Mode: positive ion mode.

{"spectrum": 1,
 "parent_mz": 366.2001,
 "peak_list": [[120.080, 999, "C8H10N+"], [136.076, 428, "C8H10NO+"], [221.130, 349, "C17H17+"], [176.106, 188, "C11H14NO+"], [110.070, 151, "C5H8N3+"], [137.076, 127], [157.124, 103], [116.074, 101], [233.163, 92, "C14H21N2O+"], [173.126, 90, "C8H17N2O2+"], [148.084, 80], [201.063, 78], [121.084, 71], [187.114, 69]]}
Annotation: Ion formula probably C18H28N3O5+. tR 2.5 min.
Candidates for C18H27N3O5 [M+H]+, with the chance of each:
  Thr-Phe-Val, CC(C)C(NC(=O)C(Cc1ccccc1)NC(=O)C(N)C(C)O)C(=O)O (0.21)
  CNC(CO)C(=O)NC(Cc1ccccc1)C(=O)NC(C(=O)O)C(C)C (in silico) (0.03)
  none of these (0.76)

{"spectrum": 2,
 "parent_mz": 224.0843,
 "peak_list": [[125.015, 999, "C7H6Cl+"], [127.011, 276], [179.062, 216, "C11H12Cl+"], [207.058, 166], [138.996, 87], [154.074, 84], [126.016, 76], [165.010, 73, "C9H6ClO+"], [153.066, 72], [163.030, 72, "C10H8Cl+"], [153.033, 71], [151.037, 62], [116.054, 61], [124.978, 60]]}
Annotation: The ion is C12H15ClNO+. This scan alone may not settle the call. tR 2.6 min.

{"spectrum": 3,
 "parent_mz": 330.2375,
 "peak_list": [[185.164, 999, "C10H21N2O+"], [129.101, 252, "C6H13N2O+"], [187.144, 235, "C9H19N2O2+"], [118.084, 219], [169.129, 215], [116.069, 202, "C5H10NO2+"], [173.130, 196], [231.160, 173], [233.155, 160], [120.078, 155], [217.157, 155, "C15H21O+"], [149.058, 154], [171.144, 113], [234.043, 98]]}
Annotation: Ion C16H32N3O4+, likely [M+H]+ of C16H31N3O4; structure open. This scan alone may not settle the call. tR 2.7 min.
Candidates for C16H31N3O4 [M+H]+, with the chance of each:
  Val-Val-Ile, CCC(C)C(NC(=O)C(NC(=O)C(N)C(C)C)C(C)C)C(=O)O (0.29)
  COC(=O)C(NC(=O)C(NC(=O)C(N)C(C)C)C(C)C)C(C)C (0.08)
  none of these (0.63)

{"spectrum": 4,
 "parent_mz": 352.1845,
 "peak_list": [[136.075, 999, "C8H10NO+"], [120.079, 381, "C8H10N+"], [207.111, 285, "C11H15N2O2+"], [193.095, 267, "C10H13N2O2+"], [159.112, 216, "C7H15N2O2+"], [162.092, 155], [119.051, 133], [137.077, 115], [116.070, 92, "C5H10NO2+"], [144.078, 56], [149.024, 54], [181.090, 51], [121.083, 48], [147.044, 48, "C9H7O2+"]]}
Annotation: Ion formula probably C17H26N3O5+. tR 2.7 min.
Candidates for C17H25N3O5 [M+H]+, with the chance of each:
  Tyr-Ala-Val, CC(NC(=O)C(N)Cc1ccc(O)cc1)C(=O)NC(C(=O)O)C(C)C (0.17)
  Ala-Tyr-Val, CC(N)C(=O)NC(Cc1ccc(O)cc1)C(=O)NC(C(=O)O)C(C)C (0.10)
  Gly-Tyr-Leu, CC(C)CC(NC(=O)C(Cc1ccc(O)cc1)NC(=O)CN)C(=O)O (0.04)
  none of these (0.69)

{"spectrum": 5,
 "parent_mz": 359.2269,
 "peak_list": [[155.118, 999, "C8H15N2O+"], [200.138, 943, "C9H18N3O2+"], [141.103, 620, "C7H13N2O+"], [183.111, 514, "C9H15N2O2+"], [120.078, 441], [116.071, 403, "C5H10NO2+"], [201.124, 377], [213.125, 355], [169.080, 319, "C4H13N2O5+"], [166.091, 247], [105.034, 228, "C7H5O+"], [229.126, 201], [110.070, 199, "C5H8N3+"], [212.089, 187]]}
Annotation: Ion C16H31N4O5+, likely [M+H]+ of C16H30N4O5; structure open. This scan alone may not settle the call. tR 2.8 min.

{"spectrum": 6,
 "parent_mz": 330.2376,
 "peak_list": [[173.129, 999, "C8H17N2O2+"], [185.164, 523, "C10H21N2O+"], [171.151, 355], [199.142, 141, "C10H19N2O2+"], [217.155, 104, "C10H21N2O3+"], [231.176, 102], [128.105, 97], [132.102, 86, "C6H14NO2+"], [186.168, 84], [116.073, 77], [149.057, 69], [110.072, 58], [120.079, 57, "C8H10N+"], [174.134, 53]]}
Annotation: Ion formula probably C16H32N3O4+. tR 2.8 min.

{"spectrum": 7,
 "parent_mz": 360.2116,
 "peak_list": [[201.122, 999, "C9H17N2O3+"], [156.101, 282, "C8H14NO2+"], [183.113, 257, "C9H15N2O2+"], [200.138, 246, "C9H18N3O2+"], [141.102, 226, "C7H13N2O+"], [120.080, 178, "C8H10N+"], [212.092, 168, "C10H14NO4+"], [155.116, 125], [229.119, 124, "C10H17N2O4+"], [187.106, 112, "C8H15N2O3+"], [166.083, 108], [202.128, 86], [213.125, 81], [184.098, 61]]}
Annotation: Ion C16H30N3O6+, likely [M+H]+ of C16H29N3O6; structure open. tR 2.9 min.

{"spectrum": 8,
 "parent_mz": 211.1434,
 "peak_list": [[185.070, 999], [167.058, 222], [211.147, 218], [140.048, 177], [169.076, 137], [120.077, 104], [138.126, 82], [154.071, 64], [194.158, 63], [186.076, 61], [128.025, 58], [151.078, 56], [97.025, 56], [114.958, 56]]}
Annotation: Ion formula probably C11H19N2O2+. This scan alone may not settle the call. Some main peaks are unassigned, so the spectrum may be mixed. tR 2.9 min.

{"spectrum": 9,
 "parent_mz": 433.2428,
 "peak_list": [[191.118, 999, "C11H15N2O+"], [120.081, 747, "C8H10N+"], [219.113, 383, "C12H15N2O2+"], [116.069, 311, "C5H10NO2+"], [173.095, 221, "C12H13O+"], [215.140, 203, "C10H19N2O3+"], [143.118, 113, "C7H15N2O+"], [121.085, 84], [159.073, 81], [233.157, 78], [187.068, 75], [173.128, 74, "C8H17N2O2+"], [201.123, 72, "C9H17N2O3+"], [192.118, 72]]}
Annotation: Ion C22H33N4O5+, likely [M+H]+ of C22H32N4O5; structure open. tR 3.0 min.
Candidates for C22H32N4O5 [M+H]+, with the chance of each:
  CC(NC(=O)C(N)Cc1ccccc1)C(=O)NC(C(=O)N1CCCC1C(=O)O)C(C)C (in silico) (0.06)
  CC(N)C(=O)NC(Cc1ccccc1)C(=O)NC(C(=O)N1CCCC1C(=O)O)C(C)C (in silico) (0.04)
  none of these (0.90)

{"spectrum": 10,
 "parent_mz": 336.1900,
 "peak_list": [[120.081, 999, "C8H10N+"], [166.088, 404], [177.105, 263], [110.067, 186], [167.091, 176], [149.023, 176, "C8H5O3+"], [300.156, 146], [152.058, 140], [276.136, 134], [153.042, 127], [223.104, 118], [103.054, 111, "C8H7+"], [235.084, 103], [121.083, 102]]}
Annotation: Ion formula probably C17H26N3O4+. tR 3.0 min.
Candidates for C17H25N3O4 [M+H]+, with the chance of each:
  Leu-Gly-Phe, CC(C)CC(N)C(=O)NCC(=O)NC(Cc1ccccc1)C(=O)O (0.14)
  Gly-Phe-Leu, CC(C)CC(NC(=O)C(Cc1ccccc1)NC(=O)CN)C(=O)O (0.05)
  Gly-Leu-Phe, CC(C)CC(NC(=O)CN)C(=O)NC(Cc1ccccc1)C(=O)O (0.05)
  Ile-Gly-Phe, CCC(C)C(N)C(=O)NCC(=O)NC(Cc1ccccc1)C(=O)O (0.04)
  Phe-Gly-Leu, CC(C)CC(NC(=O)CNC(=O)C(N)Cc1ccccc1)C(=O)O (0.04)
  none of these (0.68)

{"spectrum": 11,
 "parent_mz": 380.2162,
 "peak_list": [[187.144, 999, "C9H19N2O2+"], [142.121, 388, "C8H16NO+"], [120.079, 291], [166.088, 254], [137.049, 244], [221.127, 240, "C12H17N2O2+"], [267.140, 164], [116.072, 162], [215.137, 142, "C10H19N2O3+"], [110.069, 127], [136.075, 115, "C8H10NO+"], [188.143, 110, "C13H18N+"], [129.104, 91], [156.077, 91, "C6H10N3O2+"]]}
Annotation: Ion C19H30N3O5+, likely [M+H]+ of C19H29N3O5; structure open. tR 3.1 min.
Candidates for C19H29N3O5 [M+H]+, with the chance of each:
  Thr-Leu-Phe, CC(C)CC(NC(=O)C(N)C(C)O)C(=O)NC(Cc1ccccc1)C(=O)O (0.22)
  Thr-Ile-Phe, CCC(C)C(NC(=O)C(N)C(C)O)C(=O)NC(Cc1ccccc1)C(=O)O (0.21)
  none of these (0.57)

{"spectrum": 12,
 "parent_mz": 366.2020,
 "peak_list": [[120.080, 999, "C8H10N+"], [173.129, 502], [207.114, 258], [166.088, 99], [219.146, 88], [253.149, 83], [162.091, 69, "C10H12NO+"], [144.078, 66], [121.084, 65], [110.072, 62], [320.173, 50], [116.071, 47, "C5H10NO2+"], [253.120, 47], [208.115, 41]]}
Annotation: Tentatively Leu-Ser-Phe, CC(C)CC(N)C(=O)NC(CO)C(=O)NC(Cc1ccccc1)C(=O)O or a related isomer (C18H27N3O5, [M+H]+). Likely class: Polypeptides. tR 3.1 min.
Candidates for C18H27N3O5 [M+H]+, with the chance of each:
  Leu-Ser-Phe, CC(C)CC(N)C(=O)NC(CO)C(=O)NC(Cc1ccccc1)C(=O)O (0.06)
  Ile-Ser-Phe, CCC(C)C(N)C(=O)NC(CO)C(=O)NC(Cc1ccccc1)C(=O)O (0.04)
  none of these (0.90)

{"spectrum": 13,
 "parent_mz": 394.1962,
 "peak_list": [[201.123, 999, "C9H17N2O3+"], [120.080, 857, "C8H10N+"], [156.101, 298, "C8H14NO2+"], [175.086, 223, "C10H11N2O+"], [235.105, 219], [141.102, 174, "C7H13N2O+"], [130.067, 141], [183.113, 133, "C9H15N2O2+"], [217.096, 99, "C12H13N2O2+"], [200.137, 94, "C9H18N3O2+"], [202.124, 92], [121.085, 82], [166.084, 81], [136.076, 67, "C8H10NO+"]]}
Annotation: Tentatively Leu-Phe-Asp, CC(C)CC(N)C(=O)NC(Cc1ccccc1)C(=O)NC(CC(=O)O)C(=O)O or a related isomer (C19H27N3O6, [M+H]+). tR 3.2 min.

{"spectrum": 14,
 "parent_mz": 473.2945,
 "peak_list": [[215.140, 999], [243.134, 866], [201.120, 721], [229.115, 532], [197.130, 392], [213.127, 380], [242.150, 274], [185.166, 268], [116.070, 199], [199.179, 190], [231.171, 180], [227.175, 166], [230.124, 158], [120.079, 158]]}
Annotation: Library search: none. Formula: undetermined. Low-mass fragments fit 116.070 C5H10NO2+. tR 3.2 min.

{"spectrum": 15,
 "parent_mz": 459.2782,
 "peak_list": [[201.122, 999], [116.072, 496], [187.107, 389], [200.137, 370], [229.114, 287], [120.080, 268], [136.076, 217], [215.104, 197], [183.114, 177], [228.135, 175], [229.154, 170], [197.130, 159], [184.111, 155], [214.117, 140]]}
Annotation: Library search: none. Formula: undetermined. Low-mass fragments fit 136.076 C8H10NO+. Commonly read as 136.076 (tyrosine immonium), though other structures fit. tR 3.2 min.

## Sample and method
Source given for the study: animalia
Mass spectrometer: maXis
Preparation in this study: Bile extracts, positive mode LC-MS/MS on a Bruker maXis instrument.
Material: bile
Method: positive mode LC-MS/MS, maXis
Project: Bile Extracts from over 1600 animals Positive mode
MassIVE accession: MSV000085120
